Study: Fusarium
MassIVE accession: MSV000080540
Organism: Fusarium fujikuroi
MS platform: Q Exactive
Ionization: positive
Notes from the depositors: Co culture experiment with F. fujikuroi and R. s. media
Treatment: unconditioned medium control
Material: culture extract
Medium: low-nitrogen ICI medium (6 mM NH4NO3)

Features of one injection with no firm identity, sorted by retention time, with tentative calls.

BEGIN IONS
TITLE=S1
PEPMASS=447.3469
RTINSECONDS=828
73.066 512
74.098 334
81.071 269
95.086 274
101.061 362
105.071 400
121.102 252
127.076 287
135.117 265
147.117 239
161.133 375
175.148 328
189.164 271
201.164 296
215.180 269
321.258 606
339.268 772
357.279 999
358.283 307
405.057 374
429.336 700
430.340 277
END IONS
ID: Likely CCC(O)COC(=O)CCC(C)C1CCC2C3CCC4CC(O)CCC4(C)C3CC(O)C12C or a close isomer (C28H48O5, [M+H-H2O]+). Class: Steroids and steroid derivatives. Estimated probability 0.77.
Possible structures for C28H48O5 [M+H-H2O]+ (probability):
CCC(O)COC(=O)CCC(C)C1CCC2C3CCC4CC(O)CCC4(C)C3CC(O)C12C (0.07)
CCC(CO)OC(=O)CCC(C)C1CCC2C3CCC4CC(O)CCC4(C)C3CC(O)C12C (0.05)
CC(O)C(C)OC(=O)CCC(C)C1CCC2C3CCC4CC(O)CCC4(C)C3CC(O)C12C (0.05)
other (0.83)
Assigned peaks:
73.066: C4H9O+
81.071: C6H9+
95.086: C7H11+
101.061: C5H9O2+
105.071: C8H9+
121.102: C9H13+
127.076: C7H11O2+
135.117: C10H15+
147.117: C11H15+
161.133: C12H17+
175.148: C13H19+
189.164: C14H21+
201.164: C15H21+
215.180: C16H23+
357.279: C24H37O2+
429.336: C28H45O3+

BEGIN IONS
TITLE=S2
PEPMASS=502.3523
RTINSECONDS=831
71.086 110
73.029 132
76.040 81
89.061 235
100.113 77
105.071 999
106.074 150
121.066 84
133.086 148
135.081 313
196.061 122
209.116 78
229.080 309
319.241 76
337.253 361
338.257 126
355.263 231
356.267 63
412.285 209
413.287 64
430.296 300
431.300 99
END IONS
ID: Best ion formula, uncertain: C30H48NO5+. Estimated probability 0.83.
Assigned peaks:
71.086: C5H11+
73.029: C3H5O2+
76.040: C2H6NO2+
100.113: C6H14N+
105.071: C8H9+
121.066: C8H9O+
135.081: C9H11O+
196.061: C9H10NO4+
337.253: C24H33O+
355.263: C24H35O2+
412.285: C26H38NO3+
430.296: C26H40NO4+

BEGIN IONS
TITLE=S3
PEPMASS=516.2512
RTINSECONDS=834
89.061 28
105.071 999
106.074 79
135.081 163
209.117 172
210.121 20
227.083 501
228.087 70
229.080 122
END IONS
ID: Best ion formula, uncertain: C29H39ClNO5+. Estimated probability 0.65.
Assigned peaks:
105.071: C8H9+
135.081: C9H11O+
209.117: C12H17O3+
227.083: C12H16ClO2+

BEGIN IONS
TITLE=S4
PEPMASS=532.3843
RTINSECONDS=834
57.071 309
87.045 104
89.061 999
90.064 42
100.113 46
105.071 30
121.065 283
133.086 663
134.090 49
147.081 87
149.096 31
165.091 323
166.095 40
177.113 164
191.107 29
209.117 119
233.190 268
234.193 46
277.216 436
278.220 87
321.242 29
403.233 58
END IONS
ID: Likely CC(C)(C)CC(C)(C)c1ccc(OCCOCCOCCOCCOCCOCCOCCO)cc1 (C28H50O8, [M+NH4]+). Estimated probability 0.77.
Possible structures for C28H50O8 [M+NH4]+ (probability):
CC(C)(C)CC(C)(C)c1ccc(OCCOCCOCCOCCOCCOCCOCCO)cc1 (0.77)
other (0.23)
Assigned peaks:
57.071: C4H9+
87.045: C4H7O2+
121.065: C8H9O+
147.081: C10H11O+
165.091: C10H13O2+
209.117: C12H17O3+
233.190: C16H25O+
277.216: C18H29O2+
403.233: C20H35O8+

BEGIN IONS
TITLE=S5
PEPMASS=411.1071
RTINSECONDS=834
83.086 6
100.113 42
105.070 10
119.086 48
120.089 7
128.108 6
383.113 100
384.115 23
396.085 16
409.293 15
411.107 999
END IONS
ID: Ion C22H19O8+, likely [M+H]+ of C22H18O8; structure open. Another ion of the same compound would help confirm this. Estimated probability 0.74.
Assigned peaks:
83.086: C6H11+
105.070: C8H9+
119.086: C9H11+
383.113: C21H19O7+
396.085: C21H16O8+•
411.107: C22H19O8+ precursor

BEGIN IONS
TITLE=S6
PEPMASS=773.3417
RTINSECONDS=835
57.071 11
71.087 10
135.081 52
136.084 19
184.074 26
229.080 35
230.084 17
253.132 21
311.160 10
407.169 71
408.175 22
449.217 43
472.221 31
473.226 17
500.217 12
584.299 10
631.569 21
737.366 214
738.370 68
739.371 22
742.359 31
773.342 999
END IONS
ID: Neutral losses: HCl to 737.366. Low-mass fragments fit 57.071 C4H9+.

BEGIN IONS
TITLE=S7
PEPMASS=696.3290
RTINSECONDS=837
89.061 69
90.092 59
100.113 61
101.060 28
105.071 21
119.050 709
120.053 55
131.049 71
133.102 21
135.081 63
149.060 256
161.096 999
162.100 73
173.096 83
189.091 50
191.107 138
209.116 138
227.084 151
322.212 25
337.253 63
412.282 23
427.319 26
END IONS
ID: Low-mass fragments fit 100.113 C6H14N+, 90.092 C4H12NO+, 89.061 C4H9O2+.

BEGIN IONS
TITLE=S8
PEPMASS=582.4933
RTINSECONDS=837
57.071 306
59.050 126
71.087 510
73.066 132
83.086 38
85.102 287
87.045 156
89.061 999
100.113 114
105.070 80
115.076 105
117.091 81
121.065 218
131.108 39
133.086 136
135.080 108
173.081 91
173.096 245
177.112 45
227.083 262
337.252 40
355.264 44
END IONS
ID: Tentatively CCCCCCCCCCCCCCCCCOCCOCCOCCOCCOCCOCCOCCO or a related isomer (C31H64O8, [M+NH4]+). Estimated probability 0.51.
Possible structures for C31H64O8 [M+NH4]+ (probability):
CCCCCCCCCCCCCCCCCOCCOCCOCCOCCOCCOCCOCCO (0.24)
CCCCCCCCCCCCCCCOCC(C)OCC(C)OCCOCCOCCOCCOCCO (0.04)
CCCCCCCCCCCCCCOCC(C)OCC(C)OCC(C)OCCOCCOCCOCCO (0.04)
other (0.68)
Assigned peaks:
57.071: C4H9+
59.050: C3H7O+
71.087: C5H11+
73.066: C4H9O+
85.102: C6H13+
87.045: C4H7O2+
105.070: C8H9+
115.076: C6H11O2+
117.091: C6H13O2+
121.065: C8H9O+
135.080: C9H11O+
173.081: C8H13O4+
173.096: C12H13O+
